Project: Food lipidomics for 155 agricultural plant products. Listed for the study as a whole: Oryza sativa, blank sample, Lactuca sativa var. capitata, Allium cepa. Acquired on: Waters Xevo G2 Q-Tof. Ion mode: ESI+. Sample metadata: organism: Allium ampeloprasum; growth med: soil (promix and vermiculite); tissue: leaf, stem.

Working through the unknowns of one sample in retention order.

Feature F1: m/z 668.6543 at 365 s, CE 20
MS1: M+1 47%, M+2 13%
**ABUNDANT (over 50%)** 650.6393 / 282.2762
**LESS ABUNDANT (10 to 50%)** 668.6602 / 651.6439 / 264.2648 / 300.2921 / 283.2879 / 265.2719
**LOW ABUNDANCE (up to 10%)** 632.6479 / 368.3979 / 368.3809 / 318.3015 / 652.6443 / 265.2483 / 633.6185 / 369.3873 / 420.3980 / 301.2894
The ion is C42H86NO4+. A better scan would help confirm this.

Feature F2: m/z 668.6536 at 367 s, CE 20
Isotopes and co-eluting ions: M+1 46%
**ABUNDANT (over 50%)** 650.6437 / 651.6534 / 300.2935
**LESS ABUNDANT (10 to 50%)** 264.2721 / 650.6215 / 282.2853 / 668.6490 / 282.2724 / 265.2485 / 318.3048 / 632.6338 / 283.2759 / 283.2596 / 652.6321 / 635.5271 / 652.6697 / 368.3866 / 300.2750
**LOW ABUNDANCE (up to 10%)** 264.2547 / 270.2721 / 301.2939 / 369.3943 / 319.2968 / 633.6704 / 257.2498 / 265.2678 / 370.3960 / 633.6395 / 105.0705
The ion is C42H86NO4+. A better scan would help confirm this. Some main peaks are unassigned, so the spectrum may be mixed.

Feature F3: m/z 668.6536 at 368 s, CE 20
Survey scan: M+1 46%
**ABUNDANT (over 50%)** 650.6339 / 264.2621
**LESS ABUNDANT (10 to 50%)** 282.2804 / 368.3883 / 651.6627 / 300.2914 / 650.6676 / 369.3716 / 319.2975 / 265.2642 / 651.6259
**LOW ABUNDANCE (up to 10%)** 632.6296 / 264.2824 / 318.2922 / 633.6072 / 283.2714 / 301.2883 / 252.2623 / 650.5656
The ion is C42H86NO4+. A better scan would help confirm this.

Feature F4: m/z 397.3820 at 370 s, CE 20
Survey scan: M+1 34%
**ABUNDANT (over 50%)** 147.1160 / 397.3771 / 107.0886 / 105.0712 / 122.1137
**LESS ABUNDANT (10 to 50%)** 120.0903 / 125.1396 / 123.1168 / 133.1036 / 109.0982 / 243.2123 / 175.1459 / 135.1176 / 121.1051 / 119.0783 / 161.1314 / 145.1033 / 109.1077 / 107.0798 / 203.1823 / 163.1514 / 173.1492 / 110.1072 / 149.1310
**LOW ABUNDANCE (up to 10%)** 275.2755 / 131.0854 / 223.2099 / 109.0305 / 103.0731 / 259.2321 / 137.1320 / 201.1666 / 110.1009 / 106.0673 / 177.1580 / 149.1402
Low-mass fragments fit 147.1160 C11H15+, 137.1320 C10H17+, 135.1176 C10H15+, 131.0854 C10H11+, 123.1168 C9H15+.

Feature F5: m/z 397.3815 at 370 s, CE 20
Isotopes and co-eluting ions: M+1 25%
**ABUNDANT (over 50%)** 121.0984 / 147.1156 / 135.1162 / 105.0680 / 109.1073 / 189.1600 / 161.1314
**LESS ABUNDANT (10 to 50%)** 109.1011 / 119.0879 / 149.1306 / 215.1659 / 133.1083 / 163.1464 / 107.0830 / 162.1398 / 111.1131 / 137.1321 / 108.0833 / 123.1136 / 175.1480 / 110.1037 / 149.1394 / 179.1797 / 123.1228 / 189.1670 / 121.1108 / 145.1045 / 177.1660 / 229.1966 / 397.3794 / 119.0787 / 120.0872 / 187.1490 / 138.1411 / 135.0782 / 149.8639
The ion is C29H49+. Possibly formed in the source. Some main peaks are unassigned, so the spectrum may be mixed.

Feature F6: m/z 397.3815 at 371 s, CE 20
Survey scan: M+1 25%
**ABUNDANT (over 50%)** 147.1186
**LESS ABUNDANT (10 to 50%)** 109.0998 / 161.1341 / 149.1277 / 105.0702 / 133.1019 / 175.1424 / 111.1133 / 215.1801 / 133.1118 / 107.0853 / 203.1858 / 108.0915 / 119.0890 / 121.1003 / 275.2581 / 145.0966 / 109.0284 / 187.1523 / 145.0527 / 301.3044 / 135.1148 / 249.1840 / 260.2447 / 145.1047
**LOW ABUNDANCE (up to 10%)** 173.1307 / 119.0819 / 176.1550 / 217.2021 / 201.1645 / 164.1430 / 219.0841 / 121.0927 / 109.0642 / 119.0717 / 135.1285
The ion is C29H49+. Possibly formed in the source. Some main peaks are unassigned, so the spectrum may be mixed.

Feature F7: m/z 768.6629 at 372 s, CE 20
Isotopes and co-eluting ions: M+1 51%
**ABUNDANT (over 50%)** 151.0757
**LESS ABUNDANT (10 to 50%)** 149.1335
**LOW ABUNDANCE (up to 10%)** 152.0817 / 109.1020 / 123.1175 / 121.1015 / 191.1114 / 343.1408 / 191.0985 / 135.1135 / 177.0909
Ion formula probably C53H86NO2+. A better scan would help confirm this.

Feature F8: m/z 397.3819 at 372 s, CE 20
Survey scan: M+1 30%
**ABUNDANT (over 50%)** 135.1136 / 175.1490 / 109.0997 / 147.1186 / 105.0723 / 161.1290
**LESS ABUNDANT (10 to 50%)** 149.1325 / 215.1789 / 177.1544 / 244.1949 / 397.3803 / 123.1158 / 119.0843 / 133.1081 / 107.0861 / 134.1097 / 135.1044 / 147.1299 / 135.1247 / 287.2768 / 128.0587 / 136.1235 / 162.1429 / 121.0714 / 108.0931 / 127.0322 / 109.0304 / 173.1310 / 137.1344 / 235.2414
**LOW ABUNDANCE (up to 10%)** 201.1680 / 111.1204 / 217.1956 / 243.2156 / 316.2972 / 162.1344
The ion is C29H49+. Possibly formed in the source. Some main peaks are unassigned, so the spectrum may be mixed.

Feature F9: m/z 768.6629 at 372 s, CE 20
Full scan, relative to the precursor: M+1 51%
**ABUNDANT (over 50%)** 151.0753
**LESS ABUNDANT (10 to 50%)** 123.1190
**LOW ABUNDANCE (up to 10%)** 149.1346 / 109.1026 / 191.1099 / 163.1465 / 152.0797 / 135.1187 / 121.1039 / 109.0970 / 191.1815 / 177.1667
Ion formula probably C53H86NO2+. A better scan would help confirm this.

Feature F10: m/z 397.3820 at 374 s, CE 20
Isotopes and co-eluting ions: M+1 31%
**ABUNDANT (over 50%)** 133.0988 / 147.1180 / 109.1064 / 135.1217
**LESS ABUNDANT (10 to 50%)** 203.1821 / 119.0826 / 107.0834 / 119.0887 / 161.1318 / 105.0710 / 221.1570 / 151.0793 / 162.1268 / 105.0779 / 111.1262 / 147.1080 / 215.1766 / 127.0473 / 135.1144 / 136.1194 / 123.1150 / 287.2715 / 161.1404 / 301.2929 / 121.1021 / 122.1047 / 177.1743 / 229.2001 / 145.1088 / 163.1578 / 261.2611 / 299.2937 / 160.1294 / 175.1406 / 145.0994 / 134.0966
Ion formula probably C29H49+. A better scan would help confirm this. Some main peaks are unassigned, so the spectrum may be mixed.

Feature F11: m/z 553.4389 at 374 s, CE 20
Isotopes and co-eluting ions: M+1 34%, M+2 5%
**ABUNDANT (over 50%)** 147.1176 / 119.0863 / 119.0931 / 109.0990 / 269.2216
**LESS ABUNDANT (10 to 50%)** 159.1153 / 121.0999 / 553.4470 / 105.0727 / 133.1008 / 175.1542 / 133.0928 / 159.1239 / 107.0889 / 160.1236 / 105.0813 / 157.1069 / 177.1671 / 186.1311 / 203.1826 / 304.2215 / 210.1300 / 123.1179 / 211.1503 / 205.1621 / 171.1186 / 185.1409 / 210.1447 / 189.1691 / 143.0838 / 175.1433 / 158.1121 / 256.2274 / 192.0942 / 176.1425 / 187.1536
Ion formula probably C40H57O+. Some main peaks are unassigned, so the spectrum may be mixed.

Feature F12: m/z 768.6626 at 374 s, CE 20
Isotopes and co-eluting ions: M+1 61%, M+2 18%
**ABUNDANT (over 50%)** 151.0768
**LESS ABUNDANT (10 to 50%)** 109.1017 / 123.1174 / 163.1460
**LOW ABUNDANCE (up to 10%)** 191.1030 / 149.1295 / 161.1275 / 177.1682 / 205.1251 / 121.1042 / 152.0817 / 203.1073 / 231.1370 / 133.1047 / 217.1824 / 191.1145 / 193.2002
Ion formula probably C53H86NO2+. A better scan would help confirm this.

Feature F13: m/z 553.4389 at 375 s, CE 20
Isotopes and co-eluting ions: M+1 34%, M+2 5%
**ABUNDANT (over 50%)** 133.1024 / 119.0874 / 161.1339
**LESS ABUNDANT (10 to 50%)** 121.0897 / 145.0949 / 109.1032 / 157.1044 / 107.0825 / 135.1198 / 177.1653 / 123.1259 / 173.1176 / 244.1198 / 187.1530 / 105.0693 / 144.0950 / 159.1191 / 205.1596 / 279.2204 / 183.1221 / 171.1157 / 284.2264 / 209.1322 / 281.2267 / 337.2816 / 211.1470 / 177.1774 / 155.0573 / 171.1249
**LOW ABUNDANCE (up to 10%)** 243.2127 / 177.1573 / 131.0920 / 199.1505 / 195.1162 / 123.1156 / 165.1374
Ion formula probably C40H57O+. A better scan would help confirm this. Some main peaks are unassigned, so the spectrum may be mixed.

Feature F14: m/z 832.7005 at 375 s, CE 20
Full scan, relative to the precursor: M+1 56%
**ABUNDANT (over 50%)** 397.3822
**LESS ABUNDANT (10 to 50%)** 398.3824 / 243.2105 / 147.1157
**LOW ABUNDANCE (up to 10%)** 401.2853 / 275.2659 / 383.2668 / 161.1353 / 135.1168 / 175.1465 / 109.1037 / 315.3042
[M+NH4]+ of C51H90O7; a weak lead is Sitoindoside I, CCCCCCCCCCCCCCCC(=O)OCC1OC(OC2CCC3(C)C(=CCC4C3CCC3(C)C(C(C)CCC(CC)C(C)C)CCC43)C2)C(O)C(O)C1O or something close to it. Class: Steroids and steroid derivatives. A better scan would help confirm this.
Possible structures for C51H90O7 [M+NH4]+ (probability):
- Sitoindoside I, CCCCCCCCCCCCCCCC(=O)OCC1OC(OC2CCC3(C)C(=CCC4C3CCC3(C)C(C(C)CCC(CC)C(C)C)CCC43)C2)C(O)C(O)C1O (35%)
- none of these (65%)

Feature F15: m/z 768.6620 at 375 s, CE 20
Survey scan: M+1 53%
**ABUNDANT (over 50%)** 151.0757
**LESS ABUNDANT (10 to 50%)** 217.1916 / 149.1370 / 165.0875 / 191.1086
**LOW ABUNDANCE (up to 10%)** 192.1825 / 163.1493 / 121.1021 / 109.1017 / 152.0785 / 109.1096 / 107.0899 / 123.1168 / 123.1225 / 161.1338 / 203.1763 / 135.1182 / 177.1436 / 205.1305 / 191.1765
Ion formula probably C53H86NO2+. A better scan would help confirm this.

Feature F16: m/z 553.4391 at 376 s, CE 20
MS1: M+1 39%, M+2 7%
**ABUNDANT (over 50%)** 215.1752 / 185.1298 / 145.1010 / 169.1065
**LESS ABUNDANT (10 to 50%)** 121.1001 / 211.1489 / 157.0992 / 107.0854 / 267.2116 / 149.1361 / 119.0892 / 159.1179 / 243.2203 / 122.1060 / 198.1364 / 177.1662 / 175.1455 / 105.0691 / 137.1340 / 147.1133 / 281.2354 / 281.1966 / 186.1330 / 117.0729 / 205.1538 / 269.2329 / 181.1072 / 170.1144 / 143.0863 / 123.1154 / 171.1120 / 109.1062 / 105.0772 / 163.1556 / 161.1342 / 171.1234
Ion formula probably C40H57O+. A better scan would help confirm this. Some main peaks are unassigned, so the spectrum may be mixed.
